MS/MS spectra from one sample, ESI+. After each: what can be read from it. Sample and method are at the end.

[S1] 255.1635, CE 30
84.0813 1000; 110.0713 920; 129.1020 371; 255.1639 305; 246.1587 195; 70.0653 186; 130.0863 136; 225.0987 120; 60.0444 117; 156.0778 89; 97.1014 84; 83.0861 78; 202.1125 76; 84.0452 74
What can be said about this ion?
By mass alone: 110.0713 C5H8N3+, 97.1014 C7H13+, 84.0813 C5H10N+, 83.0861 C6H11+, 70.0653 C4H8N+. The spectrum may be mixed. tR 0.8 min.

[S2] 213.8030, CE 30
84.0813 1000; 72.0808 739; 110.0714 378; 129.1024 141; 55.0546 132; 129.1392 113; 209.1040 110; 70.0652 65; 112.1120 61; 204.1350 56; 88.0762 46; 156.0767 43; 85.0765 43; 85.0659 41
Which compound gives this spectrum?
Unknown. tR 0.8 min.

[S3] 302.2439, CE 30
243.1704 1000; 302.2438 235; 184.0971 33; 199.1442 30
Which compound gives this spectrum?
Formula candidates: C15H32N3O3+ (score 0.88, explains 89%). Top candidate: [M+H]+ of C15H31N3O3. Losses from the precursor: C3H9N to 243.1704. tR 1.0 min.

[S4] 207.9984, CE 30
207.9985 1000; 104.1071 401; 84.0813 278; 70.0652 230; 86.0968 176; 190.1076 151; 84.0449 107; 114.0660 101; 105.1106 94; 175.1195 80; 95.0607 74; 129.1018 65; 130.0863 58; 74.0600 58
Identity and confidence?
Ion formula C5H8KNNaO4+; adduct and structure open. This ion alone may not settle the call. tR 1.0 min.

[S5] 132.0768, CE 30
90.0553 1000 = C3H8NO2+; 132.0768 832 = precursor; 86.0605 51; 87.0556 33
Which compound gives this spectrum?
Likely Creatine, CN(CC(=O)O)C(=N)N (C4H9N3O2, [M+H]+). Likely class: Carboxylic acids and derivatives. tR 1.1 min.
Candidates for C4H9N3O2 [M+H]+, with the chance of each: Creatine, CN(CC(=O)O)C(=N)N, p=0.85; none of these, p=0.15

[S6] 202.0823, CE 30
114.0662 1000 = C4H8N3O+; 202.0835 247 = precursor
Annotation?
C7H12N3O4+; most likely C7H11N3O4 as [M+H]+. No structure assigned. tR 1.1 min.

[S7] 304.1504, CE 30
72.0808 1000 = C4H10N+; 215.1029 558 = C9H15N2O4+; 205.0821 392 = C7H13N2O5+; 187.1079 169 = C8H15N2O3+; 304.1508 147 = precursor; 169.0974 90 = C8H13N2O2+; 170.0451 70 = C7H8NO4+; 90.0554 69 = C3H8NO2+; 187.0719 61 = C7H11N2O4+; 55.0546 59 = C4H7+; 88.0398 53 = C3H6NO2+; 116.0707 43 = C5H10NO2+; 159.0766 38; 84.0813 30
Annotation?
C12H22N3O6+; most likely C12H21N3O6 as [M+H]+. No structure assigned. Likely class: Polypeptides. tR 1.6 min.
Candidates for C12H21N3O6 [M+H]+, with the chance of each: Val-Asp-Ala, CC(NC(=O)C(CC(=O)O)NC(=O)C(N)C(C)C)C(=O)O, p=0.30; none of these, p=0.70

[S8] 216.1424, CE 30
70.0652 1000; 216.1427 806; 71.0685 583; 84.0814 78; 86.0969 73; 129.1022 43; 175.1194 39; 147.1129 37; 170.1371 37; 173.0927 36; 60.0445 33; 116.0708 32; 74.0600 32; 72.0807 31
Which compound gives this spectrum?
Tentatively H-Pro-Val-OH, CC(C)C(NC(=O)C1CCCN1)C(=O)O or a related isomer (C10H18N2O3, [M+H]+). Likely class: Carboxylic acids and derivatives. The selected precursor is its M+1 isotope peak. tR 2.0 min.

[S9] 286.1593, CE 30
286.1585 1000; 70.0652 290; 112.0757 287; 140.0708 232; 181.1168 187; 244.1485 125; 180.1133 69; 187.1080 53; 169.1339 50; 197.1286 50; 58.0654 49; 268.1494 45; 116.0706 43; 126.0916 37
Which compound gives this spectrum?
C12H21N4O4+; most likely C12H20N4O4 as [M+H]+. No structure assigned. Likely class: Carboxylic acids and derivatives. The selected precursor is its M+1 isotope peak. tR 2.2 min.

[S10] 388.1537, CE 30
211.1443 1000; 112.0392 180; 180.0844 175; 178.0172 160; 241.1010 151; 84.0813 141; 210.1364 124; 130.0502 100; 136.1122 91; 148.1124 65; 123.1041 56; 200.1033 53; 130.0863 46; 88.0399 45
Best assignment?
Formula candidates: C16H26N3O6S+ (score 0.56, explains 97%). Top candidate: [M+H]+ of C16H25N3O6S. Assuming C16H26N3O6S+: fragments: 241.1010 C11H17N2O2S+, 211.1443 C11H19N2O2+, 200.1033 C8H14N3O3+, 180.0844 C10H14NS+, 178.0172 C5H8NO4S+, 148.1124 C10H14N+, 136.1122 C9H14N+, 130.0863 C6H12NO2+, 130.0502 C5H8NO3+, 112.0392 C5H6NO2+, 88.0399 C3H6NO2+, 84.0813 C5H10N+. tR 2.2 min.

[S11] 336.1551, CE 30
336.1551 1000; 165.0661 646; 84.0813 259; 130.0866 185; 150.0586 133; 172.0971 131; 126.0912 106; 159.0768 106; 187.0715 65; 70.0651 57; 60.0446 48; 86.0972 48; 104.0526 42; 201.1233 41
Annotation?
Formula candidates: C16H22N3O5+ (score 0.42, explains 80%). By mass alone: 172.0971 C8H14NO3+, 159.0768 C6H11N2O3+, 130.0866 C6H12NO2+, 126.0912 C7H12NO+, 84.0813 C5H10N+, 70.0651 C4H8N+, 60.0446 C2H6NO+. tR 2.7 min.

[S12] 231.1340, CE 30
126.0914 1000 = C7H12NO+; 84.0813 291 = C5H10N+; 231.1341 108 = precursor; 213.1233 107 = C10H17N2O3+; 189.1234 103 = C8H17N2O3+; 129.1023 36; 185.1287 31
Best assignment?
Likely N,N'-Diacetyl-lysine, CC(=O)NCCCCC(NC(C)=O)C(=O)O (C10H18N2O4, [M+H]+). Likely class: Carboxylic acids and derivatives. tR 2.8 min.
Candidates for C10H18N2O4 [M+H]+, with the chance of each: N,N'-Diacetyl-lysine, CC(=O)NCCCCC(NC(C)=O)C(=O)O, p=0.77; none of these, p=0.23

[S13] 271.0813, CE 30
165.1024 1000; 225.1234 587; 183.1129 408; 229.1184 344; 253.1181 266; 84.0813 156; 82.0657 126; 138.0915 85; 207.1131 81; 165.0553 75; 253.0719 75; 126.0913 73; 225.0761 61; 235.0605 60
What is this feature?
By mass alone: 84.0813 C5H10N+, 82.0657 C5H8N+. The spectrum may be mixed. tR 3.3 min.

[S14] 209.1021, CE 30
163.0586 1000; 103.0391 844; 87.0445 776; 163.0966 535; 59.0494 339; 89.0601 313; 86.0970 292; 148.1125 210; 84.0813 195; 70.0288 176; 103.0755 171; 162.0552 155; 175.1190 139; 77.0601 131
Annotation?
Losses from the precursor: CH2O2 to 163.0966, C5H8O4 to 77.0601. By mass alone: 163.0966 C7H15O4+, 103.0755 C5H11O2+, 103.0391 C4H7O3+, 89.0601 C4H9O2+, 87.0445 C4H7O2+, 86.0970 C5H12N+, 84.0813 C5H10N+, 77.0601 C3H9O2+, 70.0288 C3H4NO+, 59.0494 C3H7O+. tR 3.4 min.

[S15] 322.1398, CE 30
262.1191 1000 = C13H16N3O3+; 322.1389 539 = precursor; 244.1082 334 = C13H14N3O2+; 304.1285 331 = C15H18N3O4+; 84.0814 252 = C5H10N+; 86.0969 248 = C5H12N+; 304.1664 237; 232.1082 201 = C12H14N3O2+; 70.0652 191 = C4H8N+; 234.1597 176 = C13H20N3O+; 286.1194 145 = C15H16N3O3+; 262.1539 107; 280.1648 102; 235.1441 98 = C13H19N2O2+
Annotation?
C15H20N3O5+; most likely C15H19N3O5 as [M+H]+. No structure assigned. The spectrum may be mixed. tR 3.6 min.

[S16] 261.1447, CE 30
243.1341 1000 = C11H19N2O4+; 197.1286 865 = C10H17N2O2+; 86.0969 442 = C5H12N+; 84.0449 323 = C4H6NO+; 132.1020 283 = C6H14NO2+; 129.0659 152 = C5H9N2O2+; 102.0551 94 = C4H8NO2+; 225.1238 76 = C11H17N2O3+
Best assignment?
Tentatively Glu-Leu, CC(C)CC(NC(=O)C(N)CCC(=O)O)C(=O)O or a related isomer (C11H20N2O5, [M+H]+). Likely class: Carboxylic acids and derivatives. tR 3.6 min.
Candidates for C11H20N2O5 [M+H]+, with the chance of each: Glu-Leu, CC(C)CC(NC(=O)C(N)CCC(=O)O)C(=O)O, p=0.17; glutamylisoleucine, CCC(C)C(NC(=O)C(N)CCC(=O)O)C(=O)O, p=0.14; gamma-Glutamylleucine, CC(C)CC(NC(=O)CCC(N)C(=O)O)C(=O)O, p=0.05; none of these, p=0.64

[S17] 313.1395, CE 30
313.1397 1000 = precursor; 84.0813 184 = C5H10N+; 130.0863 96 = C6H12NO2+; 70.0652 95 = C4H8N+; 142.0501 85 = C6H8NO3+; 86.0971 71 = C5H12N+; 116.0705 64 = C5H10NO2+; 136.0759 63 = C8H10NO+; 208.1095 61 = C12H16O3+•; 271.1289 53 = C12H19N2O5+; 295.1350 37; 72.0806 35 = C4H10N+; 126.0907 29 = C7H12NO+; 60.0444 28 = C2H6NO+
Identity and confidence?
Tentative composition C14H21N2O6+. This ion alone may not settle the call. tR 3.6 min.

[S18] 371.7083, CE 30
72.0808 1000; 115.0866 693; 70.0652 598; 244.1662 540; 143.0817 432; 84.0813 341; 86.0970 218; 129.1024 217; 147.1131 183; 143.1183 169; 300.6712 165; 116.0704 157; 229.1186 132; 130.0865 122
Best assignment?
By mass alone: 147.1131 C6H15N2O2+, 143.1183 C7H15N2O+, 143.0817 C6H11N2O2+, 130.0865 C6H12NO2+, 129.1024 C6H13N2O+, 116.0704 C5H10NO2+, 115.0866 C5H11N2O+, 86.0970 C5H12N+, 84.0813 C5H10N+, 72.0808 C4H10N+, 70.0652 C4H8N+. tR 3.7 min.

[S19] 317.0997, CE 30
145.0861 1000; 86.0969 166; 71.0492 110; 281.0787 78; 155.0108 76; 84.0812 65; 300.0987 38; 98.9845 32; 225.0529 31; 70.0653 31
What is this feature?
By mass alone: 145.0861 C7H13O3+, 86.0969 C5H12N+, 84.0812 C5H10N+, 71.0492 C4H7O+. tR 3.7 min.

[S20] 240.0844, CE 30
240.0844 1000 = precursor; 123.0441 60 = C7H7O2+; 84.0813 52 = C5H10N+; 170.0424 33 = C5H9NNaO4+; 70.0651 30 = C4H8N+; 129.1018 29; 145.0494 28 = C6H9O4+; 76.0394 28 = C2H6NO2+; 173.1290 25; 117.0548 25 = C5H9O3+; 165.0547 25 = C9H9O3+; 86.0969 25 = C5H12N+; 152.0318 18 = C5H7NNaO3+; 222.0740 18 = C9H13NNaO4+
Identity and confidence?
Likely 2-(butanoylamino)pentanedioic acid, CCCC(=O)NC(CCC(=O)O)C(=O)O or a close isomer (C9H15NO5, [M+Na]+). Likely class: Carboxylic acids and derivatives. tR 3.9 min.
Candidates for C9H15NO5 [M+Na]+, with the chance of each: 2-(butanoylamino)pentanedioic acid, CCCC(=O)NC(CCC(=O)O)C(=O)O, p=0.33; none of these, p=0.67

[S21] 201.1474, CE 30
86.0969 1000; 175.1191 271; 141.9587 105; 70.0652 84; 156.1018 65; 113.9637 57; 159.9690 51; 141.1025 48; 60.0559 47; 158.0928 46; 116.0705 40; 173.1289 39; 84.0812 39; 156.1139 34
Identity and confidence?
By mass alone: 156.1018 C8H14NO2+. tR 4.0 min.

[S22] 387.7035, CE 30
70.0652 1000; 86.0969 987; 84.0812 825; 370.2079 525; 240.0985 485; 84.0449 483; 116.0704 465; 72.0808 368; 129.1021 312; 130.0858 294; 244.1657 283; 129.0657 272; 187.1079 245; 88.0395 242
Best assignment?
By mass alone: 129.1021 C6H13N2O+, 129.0657 C5H9N2O2+, 116.0704 C5H10NO2+, 88.0395 C3H6NO2+, 86.0969 C5H12N+, 84.0812 C5H10N+, 84.0449 C4H6NO+, 72.0808 C4H10N+, 70.0652 C4H8N+. The spectrum may be mixed. tR 4.4 min.

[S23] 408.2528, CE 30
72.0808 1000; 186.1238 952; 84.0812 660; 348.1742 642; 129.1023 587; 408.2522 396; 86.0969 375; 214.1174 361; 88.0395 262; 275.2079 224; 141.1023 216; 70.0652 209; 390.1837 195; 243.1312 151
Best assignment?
By mass alone: 141.1023 C7H13N2O+, 129.1023 C6H13N2O+, 88.0395 C3H6NO2+, 86.0969 C5H12N+, 84.0812 C5H10N+, 72.0808 C4H10N+, 70.0652 C4H8N+. tR 4.5 min.

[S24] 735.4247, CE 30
735.4260 1000 = precursor; 72.0809 397 = C4H10N+; 270.1451 171 = C12H20N3O4+; 171.0764 115 = C7H11N2O3+; 129.1024 72 = C6H13N2O+; 189.0872 70 = C7H13N2O4+; 86.0967 68 = C5H12N+; 147.1133 68 = C6H15N2O2+; 234.1447 67 = C9H20N3O4+; 161.0926 59 = C6H13N2O3+; 335.1925 54 = C13H27N4O6+; 84.0811 54 = C5H10N+; 130.0866 47 = C6H12NO2+; 116.0704 32 = C5H10NO2+
Best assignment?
C31H59N8O12+; most likely C31H58N8O12 as [M+H]+. No structure assigned. Likely class: Polypeptides. tR 4.8 min.
Candidates for C31H58N8O12 [M+H]+, with the chance of each: CC(C)CC(NC(=O)C(NC(=O)C(NC(=O)C(N)CO)C(C)O)C(C)C)C(=O)NC(C(=O)NC(CO)C(=O)NC(CCCCN)C(=O)O)C(C)O (in silico), p=0.11; none of these, p=0.89

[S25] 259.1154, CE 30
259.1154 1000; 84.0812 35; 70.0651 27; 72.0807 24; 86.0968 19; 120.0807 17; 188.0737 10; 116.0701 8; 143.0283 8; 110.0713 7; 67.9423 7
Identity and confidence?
By mass alone: 120.0807 C8H10N+, 110.0713 C5H8N3+, 86.0968 C5H12N+, 84.0812 C5H10N+, 72.0807 C4H10N+, 70.0651 C4H8N+. tR 4.8 min.

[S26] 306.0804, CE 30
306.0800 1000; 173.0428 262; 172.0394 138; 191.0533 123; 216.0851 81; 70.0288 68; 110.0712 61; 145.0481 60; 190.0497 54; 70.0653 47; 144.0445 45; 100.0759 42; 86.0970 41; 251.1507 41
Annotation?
Tentative composition C14H13N2O6+. The selected precursor is its M+1 isotope peak. tR 5.2 min.

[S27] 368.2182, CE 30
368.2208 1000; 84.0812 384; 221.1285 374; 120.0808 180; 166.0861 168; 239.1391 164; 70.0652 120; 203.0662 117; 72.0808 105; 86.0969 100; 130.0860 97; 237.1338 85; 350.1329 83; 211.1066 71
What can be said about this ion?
Formula candidates: C18H30N3O5+ (score 0.47, explains 80%). By mass alone: 130.0860 C6H12NO2+, 120.0808 C8H10N+, 86.0969 C5H12N+, 84.0812 C5H10N+, 72.0808 C4H10N+, 70.0652 C4H8N+. The spectrum may be mixed. tR 5.4 min.

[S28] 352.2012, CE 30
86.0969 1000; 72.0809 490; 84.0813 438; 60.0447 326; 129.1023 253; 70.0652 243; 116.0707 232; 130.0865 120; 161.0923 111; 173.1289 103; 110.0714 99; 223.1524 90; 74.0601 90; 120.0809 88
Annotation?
By mass alone: 173.1289 C8H17N2O2+, 161.0923 C6H13N2O3+, 130.0865 C6H12NO2+, 129.1023 C6H13N2O+, 120.0809 C8H10N+, 116.0707 C5H10NO2+, 110.0714 C5H8N3+, 86.0969 C5H12N+, 84.0813 C5H10N+, 74.0601 C3H8NO+, 72.0809 C4H10N+, 70.0652 C4H8N+, 60.0447 C2H6NO+. The spectrum may be mixed. tR 5.5 min.

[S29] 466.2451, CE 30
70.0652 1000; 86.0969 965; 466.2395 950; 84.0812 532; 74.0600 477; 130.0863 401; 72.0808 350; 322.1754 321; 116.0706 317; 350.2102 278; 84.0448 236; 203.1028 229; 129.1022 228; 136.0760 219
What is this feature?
By mass alone: 136.0760 C8H10NO+, 130.0863 C6H12NO2+, 129.1022 C6H13N2O+, 116.0706 C5H10NO2+, 86.0969 C5H12N+, 84.0812 C5H10N+, 84.0448 C4H6NO+, 74.0600 C3H8NO+, 72.0808 C4H10N+, 70.0652 C4H8N+. tR 5.6 min.

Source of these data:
Acquired on: Thermo Q Exactive Orbitrap
Study design: Mouse intestinal contents were profiled by untargeted metabolomics to see how enterotoxigenic Bacteroides fragilis and its toxin BFT change the gut metabolome.
Run type: pooled QC
Sample metadata: material: Feces; chromatography: Reversed phase; Thermo Hypersil GOLD aQ (100 x 2.1mm,1.9um)
Dataset: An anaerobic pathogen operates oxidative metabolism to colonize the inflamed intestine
